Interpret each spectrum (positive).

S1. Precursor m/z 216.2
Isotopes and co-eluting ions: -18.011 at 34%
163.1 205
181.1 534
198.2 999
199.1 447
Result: Best ion formula, uncertain: C12H26NO2+. This spectrum alone may not be enough to confirm it. Observed at 3598 s. Collision energy 35.

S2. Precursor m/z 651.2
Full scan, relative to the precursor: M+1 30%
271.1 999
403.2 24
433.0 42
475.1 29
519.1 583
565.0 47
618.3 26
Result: The ion is C29H31O17+. This scan alone may not settle the call. Confidence 0.98. Observed at 3618 s. Collision energy 35.

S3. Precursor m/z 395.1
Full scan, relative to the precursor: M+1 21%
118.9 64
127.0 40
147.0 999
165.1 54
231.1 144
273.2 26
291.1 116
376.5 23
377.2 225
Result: Best ion formula, uncertain: C18H19O10+. This spectrum alone may not be enough to confirm it. Confidence 0.58. Observed at 3630 s. Collision energy 35.

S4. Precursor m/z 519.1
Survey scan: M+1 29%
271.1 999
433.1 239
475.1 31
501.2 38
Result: The ion is C24H23O13+. This scan alone may not settle the call. Observed at 3635 s. Collision energy 35.

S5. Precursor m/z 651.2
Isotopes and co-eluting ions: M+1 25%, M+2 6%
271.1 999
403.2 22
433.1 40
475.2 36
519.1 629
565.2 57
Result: Ion C29H31O17+, likely [M+H]+ of C29H30O17; structure open. This scan alone may not settle the call. Confidence 0.77. Observed at 3653 s. Collision energy 35.

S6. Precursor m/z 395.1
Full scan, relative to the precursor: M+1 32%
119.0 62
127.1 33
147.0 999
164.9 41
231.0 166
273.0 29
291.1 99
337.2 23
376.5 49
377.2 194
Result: Best ion formula, uncertain: C18H19O10+. This spectrum alone may not be enough to confirm it. Observed at 3664 s. Collision energy 35.

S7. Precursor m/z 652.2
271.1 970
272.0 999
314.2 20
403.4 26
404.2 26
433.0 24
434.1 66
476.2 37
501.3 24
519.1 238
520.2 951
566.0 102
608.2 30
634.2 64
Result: Best ion formula, uncertain: C29H31O17+. The selected precursor is its M+1 isotope peak. Observed at 3670 s. Collision energy 35.

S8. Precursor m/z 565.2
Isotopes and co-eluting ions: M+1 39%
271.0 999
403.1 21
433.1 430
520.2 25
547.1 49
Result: Best ion formula, uncertain: C26H29O14+. This spectrum alone may not be enough to confirm it. Confidence 0.84. Observed at 3684 s. Collision energy 35.

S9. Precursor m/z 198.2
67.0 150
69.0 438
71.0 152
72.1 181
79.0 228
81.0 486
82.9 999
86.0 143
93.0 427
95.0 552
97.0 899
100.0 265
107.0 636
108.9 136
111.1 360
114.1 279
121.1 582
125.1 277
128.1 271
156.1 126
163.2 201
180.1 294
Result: Best ion formula, uncertain: C12H24NO+. This spectrum alone may not be enough to confirm it. The spectrum may be mixed. Observed at 3687 s. Collision energy 35.

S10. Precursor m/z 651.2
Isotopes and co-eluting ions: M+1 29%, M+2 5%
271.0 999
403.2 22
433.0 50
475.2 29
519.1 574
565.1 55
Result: The ion is C29H31O17+. This scan alone may not settle the call. Observed at 3690 s. Collision energy 35.

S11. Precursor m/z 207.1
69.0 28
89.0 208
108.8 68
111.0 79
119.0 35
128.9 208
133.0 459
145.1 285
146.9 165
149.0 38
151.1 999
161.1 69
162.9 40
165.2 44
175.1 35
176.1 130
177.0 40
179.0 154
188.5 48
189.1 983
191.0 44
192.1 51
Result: Best ion formula, uncertain: C8H15O6+. This spectrum alone may not be enough to confirm it. The spectrum may be mixed. Observed at 3691 s. Collision energy 35.

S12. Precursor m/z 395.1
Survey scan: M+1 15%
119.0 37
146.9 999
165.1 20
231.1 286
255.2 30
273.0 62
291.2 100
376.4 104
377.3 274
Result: Best ion formula, uncertain: C18H19O10+. This spectrum alone may not be enough to confirm it. Observed at 3699 s. Collision energy 35.

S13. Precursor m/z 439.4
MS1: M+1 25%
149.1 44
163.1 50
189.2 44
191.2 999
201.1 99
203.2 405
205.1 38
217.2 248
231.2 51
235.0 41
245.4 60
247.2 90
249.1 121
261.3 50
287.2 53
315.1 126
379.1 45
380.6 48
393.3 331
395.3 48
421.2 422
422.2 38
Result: Best ion formula, uncertain: C30H47O2+. This spectrum alone may not be enough to confirm it. Observed at 3701 s. Collision energy 35.

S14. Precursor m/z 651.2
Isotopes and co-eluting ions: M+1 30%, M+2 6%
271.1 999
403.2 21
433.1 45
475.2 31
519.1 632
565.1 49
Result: The ion is C29H31O17+. This scan alone may not settle the call. Confidence 0.98. Observed at 3726 s. Collision energy 35.

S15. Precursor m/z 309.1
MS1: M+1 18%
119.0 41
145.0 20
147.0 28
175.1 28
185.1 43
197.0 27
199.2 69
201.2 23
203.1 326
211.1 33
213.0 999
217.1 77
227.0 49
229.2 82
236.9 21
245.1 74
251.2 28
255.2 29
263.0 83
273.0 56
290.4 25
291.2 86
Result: The ion is C16H21O6+. This scan alone may not settle the call. Observed at 3731 s. Collision energy 35.

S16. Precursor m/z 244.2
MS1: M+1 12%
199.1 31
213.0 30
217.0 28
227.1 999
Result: Best ion formula, uncertain: C13H26NO3+. This scan alone may not settle the call. Observed at 3763 s. Collision energy 35.

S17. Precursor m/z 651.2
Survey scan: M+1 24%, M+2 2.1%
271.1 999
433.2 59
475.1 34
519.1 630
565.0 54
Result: The ion is C29H31O17+. This scan alone may not settle the call. Observed at 3799 s. Collision energy 35.

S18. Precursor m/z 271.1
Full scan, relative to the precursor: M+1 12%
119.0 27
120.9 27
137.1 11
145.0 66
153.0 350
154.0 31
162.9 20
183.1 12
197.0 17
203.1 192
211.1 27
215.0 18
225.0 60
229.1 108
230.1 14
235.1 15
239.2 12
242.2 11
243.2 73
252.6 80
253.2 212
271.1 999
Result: Best ion formula, uncertain: C15H11O5+. This scan alone may not settle the call. Observed at 3800 s. Collision energy 35.

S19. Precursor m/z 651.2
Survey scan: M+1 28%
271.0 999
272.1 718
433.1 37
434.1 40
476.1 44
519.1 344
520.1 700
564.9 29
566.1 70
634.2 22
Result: The ion is C29H31O17+. This scan alone may not settle the call. Observed at 3850 s. Collision energy 35.

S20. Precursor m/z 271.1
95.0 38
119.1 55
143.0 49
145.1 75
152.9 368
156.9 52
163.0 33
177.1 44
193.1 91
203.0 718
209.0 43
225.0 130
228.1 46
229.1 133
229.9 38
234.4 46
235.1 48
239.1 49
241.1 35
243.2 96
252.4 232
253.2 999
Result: Best ion formula, uncertain: C15H11O5+. Possibly formed in the source. Observed at 3876 s. Collision energy 35.

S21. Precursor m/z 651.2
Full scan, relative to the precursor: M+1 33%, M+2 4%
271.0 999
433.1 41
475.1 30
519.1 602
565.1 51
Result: The ion is C29H31O17+. This scan alone may not settle the call. Confidence 0.98. Observed at 3878 s. Collision energy 35.

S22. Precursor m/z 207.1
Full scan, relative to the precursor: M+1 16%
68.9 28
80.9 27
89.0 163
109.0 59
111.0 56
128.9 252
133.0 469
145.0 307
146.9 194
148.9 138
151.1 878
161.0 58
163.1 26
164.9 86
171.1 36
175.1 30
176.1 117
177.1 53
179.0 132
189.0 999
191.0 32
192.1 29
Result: Best ion formula, uncertain: C8H15O6+. This spectrum alone may not be enough to confirm it. Observed at 3881 s. Collision energy 35.

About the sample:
Listed for the study as a whole: Petroselinum crispum, blank sample
Acquired on: LTQ-FT (Thermo Fisher Scientific)
This injection: tissue: shoot; organism: Petroselinum crispum; cultivar: Paramount; treatment: greenhouse grown, 15N labeled
Dataset: LC-MS analysis of parsley
